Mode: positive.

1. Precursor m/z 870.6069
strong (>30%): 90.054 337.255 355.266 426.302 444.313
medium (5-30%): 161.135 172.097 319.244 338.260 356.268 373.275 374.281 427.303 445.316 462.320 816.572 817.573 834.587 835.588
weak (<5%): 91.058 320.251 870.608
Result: Mass differences fit 2 H2O to 834.587. Low-mass fragments fit 161.135 C12H17+, 90.054 C3H8NO2+. RT = 395 s

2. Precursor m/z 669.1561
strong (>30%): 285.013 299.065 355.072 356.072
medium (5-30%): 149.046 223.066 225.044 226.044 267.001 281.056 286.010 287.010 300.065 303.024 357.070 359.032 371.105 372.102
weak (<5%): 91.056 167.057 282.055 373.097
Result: Reads as siloxane background ion. RT = 416 s

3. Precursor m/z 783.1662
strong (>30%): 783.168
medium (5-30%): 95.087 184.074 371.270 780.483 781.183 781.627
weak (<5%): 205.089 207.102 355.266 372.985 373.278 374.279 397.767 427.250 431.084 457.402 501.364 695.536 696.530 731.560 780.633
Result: Low-mass fragments fit 95.087 C7H11+. RT = 418 s

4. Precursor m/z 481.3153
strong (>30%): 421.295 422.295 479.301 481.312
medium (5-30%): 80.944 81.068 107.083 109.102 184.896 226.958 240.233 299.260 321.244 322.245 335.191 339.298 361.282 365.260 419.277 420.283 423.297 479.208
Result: Mass differences fit C2H4O2 to 421.295. Low-mass fragments fit 109.102 C8H13+. RT = 419 s

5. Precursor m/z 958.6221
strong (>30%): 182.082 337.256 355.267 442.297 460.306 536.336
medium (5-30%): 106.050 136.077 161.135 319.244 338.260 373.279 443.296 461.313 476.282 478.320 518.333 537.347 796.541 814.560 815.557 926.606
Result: Mass differences fit CH4O to 926.606. Low-mass fragments fit 161.135 C12H17+, 106.050 C3H8NO3+. RT = 394 s

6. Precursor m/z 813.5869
strong (>30%): 355.268 [C24H35O2+] 369.282 [C25H37O2+] 370.282 387.290 [C25H39O3+] 388.296 405.301 [C25H41O4+]
medium (5-30%): 115.074 145.105 159.117 [C12H15+] 161.133 [C12H17+] 195.144 201.161 209.159 241.202 295.258 337.252 [C24H33O+] 338.257 356.271 357.292 371.283 373.276 [C24H37O3+] 809.527
Result: Tentative composition C49H81O9+. RT = 412 s.
Ranked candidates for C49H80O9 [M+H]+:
- COC(=O)CCC(C)C1CCC2C3C(O)CC4CC(OC(=O)CCC(C)C5CCC6C7C(O)CC8CC(O)CCC8(C)C7CC(O)C56C)CCC4(C)C3CC(O)C12C, p=16%
- not listed, p=84%

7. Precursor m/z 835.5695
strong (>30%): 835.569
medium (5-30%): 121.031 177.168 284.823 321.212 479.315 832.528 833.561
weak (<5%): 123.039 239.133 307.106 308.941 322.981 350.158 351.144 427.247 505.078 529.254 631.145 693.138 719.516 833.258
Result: Tentative composition C49H80NaO9+. Another ion of the same compound would help confirm this. RT = 419 s

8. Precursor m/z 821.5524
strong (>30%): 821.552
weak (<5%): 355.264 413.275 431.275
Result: C48H78NaO9+; most likely C48H78O9 as [M+Na]+. No structure assigned. A better scan would help confirm this. RT = 409 s.
Ranked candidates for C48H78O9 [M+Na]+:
- CC(CCC(=O)OC1CCC2(C)C(C1)CC(O)C1C2CC(O)C2(C)C(C(C)CCC(=O)O)CCC12)C1CCC2C3C(O)CC4CC(O)CCC4(C)C3CC(O)C12C, p=33%
- not listed, p=67%

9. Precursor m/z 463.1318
strong (>30%): 223.066 225.046 281.055 299.065
medium (5-30%): 167.056 207.035 224.066 226.047 227.039 267.002 282.057 283.035 285.013 300.065 301.061 355.073
weak (<5%): 149.047 151.041 208.039 209.032 286.017 287.006
Result: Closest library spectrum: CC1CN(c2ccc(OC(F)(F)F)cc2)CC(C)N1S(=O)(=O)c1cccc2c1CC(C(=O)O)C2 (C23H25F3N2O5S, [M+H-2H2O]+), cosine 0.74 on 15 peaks; too weak to name it. RT = 411 s

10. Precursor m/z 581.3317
strong (>30%): 423.274 521.312 [C27H46NaO8+ (C2H4O2 lost)] 522.319 579.300 581.329 [C29H50NaO10+ precursor]
medium (5-30%): 95.084 226.054 281.054 [C9H13O10+] 285.016 359.030 363.259 377.224 379.287 381.326 424.266 461.288 [C25H42NaO6+] 462.301 475.996 507.278 508.286 578.610 579.643
Result: C29H50NaO10+; most likely C29H50O10 as [M+Na]+. No structure assigned. A better scan would help confirm this. RT = 417 s

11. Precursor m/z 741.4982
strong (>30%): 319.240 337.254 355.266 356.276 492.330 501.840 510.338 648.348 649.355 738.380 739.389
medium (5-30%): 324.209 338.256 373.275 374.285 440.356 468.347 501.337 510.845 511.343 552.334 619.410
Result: Unknown. RT = 400 s

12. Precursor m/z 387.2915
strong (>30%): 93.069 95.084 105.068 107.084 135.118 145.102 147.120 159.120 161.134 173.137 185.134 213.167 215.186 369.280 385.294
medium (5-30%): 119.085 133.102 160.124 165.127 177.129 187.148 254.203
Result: Likely COC(=O)CCC(C)C1CCC2C3C(O)C(O)C4CC(O)CCC4(C)C3CCC12C or a close isomer (C25H42O5, [M+H-2H2O]+). RT = 406 s

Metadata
Mass spectrometer: maXis
Sample metadata: run type: standard; method: maXis Q-ToF LC-MS/MS; material: synthetic conjugated bile acid mixture (bile acids CA, CDCA, DCA, HDCA, UDCA, muricholic acids with amino acids)
Title: Synthetic Conjugated Bile Acid Mixtures qtof
